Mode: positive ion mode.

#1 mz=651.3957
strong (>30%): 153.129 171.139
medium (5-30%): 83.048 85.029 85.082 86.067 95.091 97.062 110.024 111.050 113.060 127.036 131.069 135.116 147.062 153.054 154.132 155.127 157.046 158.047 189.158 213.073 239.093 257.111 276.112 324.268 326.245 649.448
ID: Ion C32H59O13+, likely [M+H]+ of C32H58O13; structure open. Much of the strong signal is not assigned to this ion. Eluted at 318 s.

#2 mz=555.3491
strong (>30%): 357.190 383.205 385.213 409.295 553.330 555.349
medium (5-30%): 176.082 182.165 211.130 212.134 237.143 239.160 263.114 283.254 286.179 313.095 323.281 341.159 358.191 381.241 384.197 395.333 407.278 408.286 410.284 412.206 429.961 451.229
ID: [M+Na]+ of C28H52O9; a weak lead is CCCCCCCCCC(CC(=O)O)OC(=O)CC(CCCCCCC)OC1OC(C)C(O)C(O)C1O or something close to it. Class: Fatty Acyls. Eluted at 338 s.
Possible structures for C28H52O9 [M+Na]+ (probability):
CCCCCCCCCC(CC(=O)O)OC(=O)CC(CCCCCCC)OC1OC(C)C(O)C(O)C1O 0.44
CCCCCCCCCC(CC(=O)OC(CCCCCCC)CC(=O)O)OC1OC(C)C(O)C(O)C1O 0.11
something else 0.45
Peak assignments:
m/z 211.130 C10H20NaO3+
m/z 239.160 C12H24NaO3+
m/z 263.114 C11H19O7+
m/z 341.159 C15H26NaO7+
m/z 383.205 C18H32NaO7+
m/z 407.278 C22H40NaO5+
m/z 555.349 C28H52NaO9+ precursor

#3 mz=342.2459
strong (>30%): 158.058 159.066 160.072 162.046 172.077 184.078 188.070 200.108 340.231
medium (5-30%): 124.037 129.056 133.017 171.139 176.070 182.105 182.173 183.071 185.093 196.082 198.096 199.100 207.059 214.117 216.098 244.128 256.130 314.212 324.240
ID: Best ion formula, uncertain: C22H32NO2+. Eluted at 310 s.

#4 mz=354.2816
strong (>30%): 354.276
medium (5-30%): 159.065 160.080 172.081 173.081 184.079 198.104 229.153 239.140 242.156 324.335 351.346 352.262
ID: Best ion formula, uncertain: C24H36NO+. A better scan would help confirm this. Eluted at 343 s.

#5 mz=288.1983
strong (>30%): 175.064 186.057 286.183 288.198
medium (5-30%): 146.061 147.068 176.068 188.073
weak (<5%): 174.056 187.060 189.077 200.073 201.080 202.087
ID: Reads as calcium adduct ion (CaC17H30N+). Eluted at 293 s.

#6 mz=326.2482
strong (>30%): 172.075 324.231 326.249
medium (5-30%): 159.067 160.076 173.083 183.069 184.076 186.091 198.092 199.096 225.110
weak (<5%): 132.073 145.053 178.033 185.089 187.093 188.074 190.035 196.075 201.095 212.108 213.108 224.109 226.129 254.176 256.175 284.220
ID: Ion C22H32NO+, likely [M+H]+ of C22H31NO; structure open. Class: Quinolines and derivatives. Eluted at 307 s.
Possible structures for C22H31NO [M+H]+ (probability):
2-[(E)-tridec-4-enyl]-1H-quinolin-4-one, CCCCCCCCC=CCCCc1cc(=O)c2ccccc2[nH]1 0.30
3-[(E)-dodec-1-enyl]-2-methyl-1H-quinolin-4-one, CCCCCCCCCCC=Cc1c(C)[nH]c2ccccc2c1=O 0.06
something else 0.64
Peak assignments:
m/z 160.076 C10H10NO+
m/z 172.075 C11H10NO+
m/z 184.076 C12H10NO+
m/z 186.091 C12H12NO+
m/z 198.092 C13H12NO+
m/z 212.108 C14H14NO+
m/z 326.249 C22H32NO+ precursor

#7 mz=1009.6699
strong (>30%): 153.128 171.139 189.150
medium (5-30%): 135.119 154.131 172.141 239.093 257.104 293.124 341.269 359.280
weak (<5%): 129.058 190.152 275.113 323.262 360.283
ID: [2M+H]+ of C26H48O9; a weak lead is Rha-C10-C10, CCCCCCCC(CC(=O)O)OC(=O)CC(CCCCCCC)OC1OC(C)C(O)C(O)C1O or something close to it. Another ion of the same compound would help confirm this. Eluted at 318 s.
Peak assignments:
m/z 135.119 C10H15+
m/z 153.128 C10H17O+
m/z 171.139 C10H19O2+
m/z 189.150 C10H21O3+
m/z 239.093 C12H15O5+
m/z 257.104 C12H17O6+
m/z 275.113 C12H19O7+
m/z 293.124 C12H21O8+
m/z 341.269 C20H37O4+
m/z 359.280 C20H39O5+

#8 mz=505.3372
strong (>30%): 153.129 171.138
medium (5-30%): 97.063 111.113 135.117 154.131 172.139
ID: [M+H]+ of C26H48O9; probably Rha-C10-C10, CCCCCCCC(CC(=O)O)OC(=O)CC(CCCCCCC)OC1OC(C)C(O)C(O)C1O or a near isomer. Eluted at 318 s.
Possible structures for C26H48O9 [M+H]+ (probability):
Rha-C10-C10, CCCCCCCC(CC(=O)O)OC(=O)CC(CCCCCCC)OC1OC(C)C(O)C(O)C1O 0.79
something else 0.21
Peak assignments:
m/z 135.117 C10H15+
m/z 153.129 C10H17O+
m/z 171.138 C10H19O2+

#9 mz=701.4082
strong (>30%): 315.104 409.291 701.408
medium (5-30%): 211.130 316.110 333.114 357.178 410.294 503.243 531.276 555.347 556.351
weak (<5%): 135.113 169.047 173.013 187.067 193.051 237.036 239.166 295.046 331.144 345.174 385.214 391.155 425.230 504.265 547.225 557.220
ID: [M+Na]+ of C34H62O13; a weak lead is CCCCCCCCCC(CC(=O)O)OC(=O)CC(CCCCCCC)OC1OC(C)C(O)C(O)C1OC1OC(C)C(O)C(O)C1O or something close to it. Class: Fatty Acyls. Eluted at 324 s.
Possible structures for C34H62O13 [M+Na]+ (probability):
CCCCCCCCCC(CC(=O)O)OC(=O)CC(CCCCCCC)OC1OC(C)C(O)C(O)C1OC1OC(C)C(O)C(O)C1O 0.38
something else 0.62
Peak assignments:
m/z 193.051 C10H9O4+
m/z 211.130 C10H20NaO3+
m/z 237.036 C9H10NaO6+
m/z 239.166 C14H23O3+
m/z 357.178 C14H29O10+
m/z 555.347 C28H52NaO9+
m/z 701.408 C34H62NaO13+ precursor

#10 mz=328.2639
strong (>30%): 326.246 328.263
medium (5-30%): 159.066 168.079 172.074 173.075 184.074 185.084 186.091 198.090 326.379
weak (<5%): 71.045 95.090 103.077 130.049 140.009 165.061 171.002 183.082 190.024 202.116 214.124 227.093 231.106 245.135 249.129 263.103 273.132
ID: Ion formula C22H34NO+; adduct and structure open. Eluted at 343 s.

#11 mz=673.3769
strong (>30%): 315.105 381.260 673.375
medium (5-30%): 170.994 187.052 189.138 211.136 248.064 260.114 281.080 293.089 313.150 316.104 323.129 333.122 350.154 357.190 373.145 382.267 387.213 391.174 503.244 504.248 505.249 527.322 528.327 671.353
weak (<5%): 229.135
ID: [M+Na]+ of C32H58O13; a weak lead is Rha-Rha-C10-C10, CCCCCCCC(CC(=O)O)OC(=O)CC(CCCCCCC)OC1OC(C)C(O)C(O)C1OC1OC(C)C(O)C(O)C1O or something close to it. Eluted at 287 s.
Possible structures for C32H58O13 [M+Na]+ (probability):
Rha-Rha-C10-C10, CCCCCCCC(CC(=O)O)OC(=O)CC(CCCCCCC)OC1OC(C)C(O)C(O)C1OC1OC(C)C(O)C(O)C1O 0.60
CCCCCCCC(CC(=O)O)OC(=O)CC(CCCCCCC)OC1OC(C)C(O)C(OC2OC(C)C(O)C(O)C2O)C1O 0.06
CCCCCCCC(CC(=O)O)OC(=O)CC(CCCCCCC)OC1(OC2OC(C)C(O)C(O)C2O)COC(C)C(O)C1O 0.05
CCCCCC(C)C(CC(=O)O)OC(=O)CC(OC1OC(C)C(O)C(O)C1OC1OC(C)C(O)C(O)C1O)C(C)CCCCC 0.04
something else 0.25
Peak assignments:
m/z 293.089 C11H17O9+
m/z 313.150 C12H25O9+
m/z 673.375 C32H58NaO13+ precursor

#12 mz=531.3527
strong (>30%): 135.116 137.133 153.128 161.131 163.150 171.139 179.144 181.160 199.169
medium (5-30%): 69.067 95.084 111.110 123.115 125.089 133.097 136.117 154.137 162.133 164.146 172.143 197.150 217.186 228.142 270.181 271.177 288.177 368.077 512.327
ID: [M+H]+ of C28H50O9; a weak lead is CCCCC=CCCCC(CC(=O)OC(CCCCCCC)CC(=O)O)OC1OC(C)C(O)C(O)C1O or something close to it. A better scan would help confirm this. Eluted at 337 s.
Possible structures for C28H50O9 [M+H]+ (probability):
CCCCC=CCCCC(CC(=O)OC(CCCCCCC)CC(=O)O)OC1OC(C)C(O)C(O)C1O 0.33
CCCCCCCC=CC(CC(=O)O)OC(=O)CC(CCCCCCC)OC1OC(C)C(O)C(O)C1O (in silico) 0.03
something else 0.64
Peak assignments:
m/z 95.084 C7H11+
m/z 123.115 C9H15+
m/z 135.116 C10H15+
m/z 137.133 C10H17+
m/z 153.128 C10H17O+
m/z 161.131 C12H17+
m/z 171.139 C10H19O2+
m/z 179.144 C12H19O+
m/z 181.160 C12H21O+
m/z 199.169 C12H23O2+

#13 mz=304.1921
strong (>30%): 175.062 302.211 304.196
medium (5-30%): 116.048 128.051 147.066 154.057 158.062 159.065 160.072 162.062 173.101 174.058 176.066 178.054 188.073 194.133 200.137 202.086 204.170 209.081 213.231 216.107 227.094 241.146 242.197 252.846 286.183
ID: Best ion formula, uncertain: C18H26NO3+. Eluted at 283 s.

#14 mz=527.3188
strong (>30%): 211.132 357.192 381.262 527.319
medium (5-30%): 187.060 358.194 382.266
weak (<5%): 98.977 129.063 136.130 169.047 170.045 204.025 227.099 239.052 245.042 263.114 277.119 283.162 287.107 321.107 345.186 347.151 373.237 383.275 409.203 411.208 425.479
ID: [M+Na]+ of C26H48O9; probably Rha-C10-C10, CCCCCCCC(CC(=O)O)OC(=O)CC(CCCCCCC)OC1OC(C)C(O)C(O)C1O or a near isomer. Class: Fatty Acyls. Eluted at 310 s.
Possible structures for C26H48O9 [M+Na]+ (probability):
Rha-C10-C10, CCCCCCCC(CC(=O)O)OC(=O)CC(CCCCCCC)OC1OC(C)C(O)C(O)C1O 0.78
something else 0.22
Peak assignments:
m/z 169.047 C6H10NaO4+
m/z 373.237 C23H33O4+
m/z 527.319 C26H48NaO9+ precursor

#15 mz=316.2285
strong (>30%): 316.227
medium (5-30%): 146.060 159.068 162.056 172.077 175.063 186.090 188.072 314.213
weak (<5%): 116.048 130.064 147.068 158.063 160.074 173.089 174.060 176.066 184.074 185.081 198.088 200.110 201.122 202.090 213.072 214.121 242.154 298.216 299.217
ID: Best ion formula, uncertain: C20H30NO2+. Eluted at 309 s.
Peak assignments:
m/z 130.064 C9H8N+
m/z 146.060 C9H8NO+
m/z 162.056 C9H8NO2+
m/z 172.077 C11H10NO+
m/z 186.090 C12H12NO+
m/z 188.072 C11H10NO2+
m/z 214.121 C14H16NO+
m/z 242.154 C16H20NO+ (loss of C4H10O)
m/z 298.216 C20H28NO+ (loss of H2O)
m/z 316.227 C20H30NO2+ precursor

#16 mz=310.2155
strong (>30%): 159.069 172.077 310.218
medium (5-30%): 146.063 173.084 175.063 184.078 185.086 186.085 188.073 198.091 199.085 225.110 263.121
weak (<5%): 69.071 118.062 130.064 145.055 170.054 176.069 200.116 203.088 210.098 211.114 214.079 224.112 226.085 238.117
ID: Ion C21H28NO+, likely [M+H]+ of C21H27NO; structure open. A better scan would help confirm this. Eluted at 304 s.
Peak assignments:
m/z 172.077 C11H10NO+
m/z 198.091 C13H12NO+
m/z 310.218 C21H28NO+ precursor

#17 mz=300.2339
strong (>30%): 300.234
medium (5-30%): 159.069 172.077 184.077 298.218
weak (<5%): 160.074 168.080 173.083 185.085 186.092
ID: [M+H]+ of C20H29NO; probably 2-Undecyl-4(1H)-quinolinone, CCCCCCCCCCCc1cc(=O)c2ccccc2[nH]1 or a near isomer. Eluted at 309 s.
Possible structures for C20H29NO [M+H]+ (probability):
2-Undecyl-4(1H)-quinolinone, CCCCCCCCCCCc1cc(=O)c2ccccc2[nH]1 0.73
something else 0.27
Peak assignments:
m/z 172.077 C11H10NO+
m/z 186.092 C12H12NO+
m/z 300.234 C20H30NO+ precursor

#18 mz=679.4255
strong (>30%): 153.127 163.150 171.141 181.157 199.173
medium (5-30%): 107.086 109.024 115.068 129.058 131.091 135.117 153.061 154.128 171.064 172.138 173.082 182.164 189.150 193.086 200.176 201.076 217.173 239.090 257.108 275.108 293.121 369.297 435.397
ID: [M+H]+ of C34H62O13; a weak lead is CCCCCCCCCC(CC(=O)OC(CCCCCCC)CC(=O)O)OC1OC(C)C(O)C(O)C1OC1OC(C)C(O)C(O)C1O or something close to it. Eluted at 326 s.
Possible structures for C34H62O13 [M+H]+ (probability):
CCCCCCCCCC(CC(=O)OC(CCCCCCC)CC(=O)O)OC1OC(C)C(O)C(O)C1OC1OC(C)C(O)C(O)C1O 0.18
CCCCCCCCCC(CC(=O)O)OC(=O)CC(CCCCCCC)OC1OC(C)C(O)C(O)C1OC1OC(C)C(O)C(O)C1O 0.14
something else 0.68
Peak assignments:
m/z 107.086 C8H11+
m/z 135.117 C10H15+
m/z 153.127 C10H17O+
m/z 163.150 C12H19+
m/z 171.064 C8H11O4+
m/z 173.082 C8H13O4+
m/z 181.157 C12H21O+
m/z 189.150 C10H21O3+
m/z 193.086 C11H13O3+
m/z 201.076 C9H13O5+
m/z 239.090 C12H15O5+
m/z 275.108 C19H15O2+
m/z 369.297 C22H41O4+
m/z 435.397 C32H51+

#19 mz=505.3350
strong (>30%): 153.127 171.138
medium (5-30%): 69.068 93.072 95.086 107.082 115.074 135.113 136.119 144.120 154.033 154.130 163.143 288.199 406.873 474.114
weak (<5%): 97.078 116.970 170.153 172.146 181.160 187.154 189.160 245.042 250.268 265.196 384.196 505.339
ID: [M+H]+ of C26H48O9; a weak lead is Rha-C10-C10, CCCCCCCC(CC(=O)O)OC(=O)CC(CCCCCCC)OC1OC(C)C(O)C(O)C1O or something close to it. A better scan would help confirm this. Eluted at 287 s.
Possible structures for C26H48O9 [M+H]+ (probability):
Rha-C10-C10, CCCCCCCC(CC(=O)O)OC(=O)CC(CCCCCCC)OC1OC(C)C(O)C(O)C1O 0.23
CCCCCCCCCCCC(CC(=O)O)OC(=O)CC(CCC)OC1OC(C)C(O)C(O)C1O 0.06
something else 0.71
Peak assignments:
m/z 95.086 C7H11+
m/z 115.074 C6H11O2+
m/z 153.127 C10H17O+
m/z 171.138 C10H19O2+
m/z 181.160 C12H21O+
m/z 505.339 C26H49O9+ precursor

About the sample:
Species: Pseudomonas aeruginosa
Instrument: microTOF LC
Study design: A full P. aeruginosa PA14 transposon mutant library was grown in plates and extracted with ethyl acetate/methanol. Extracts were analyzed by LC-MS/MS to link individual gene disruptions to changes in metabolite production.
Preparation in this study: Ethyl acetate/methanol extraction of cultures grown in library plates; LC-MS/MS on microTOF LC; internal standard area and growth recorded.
Strain: PA14
Extract: ethyl acetate/methanol
Genotype: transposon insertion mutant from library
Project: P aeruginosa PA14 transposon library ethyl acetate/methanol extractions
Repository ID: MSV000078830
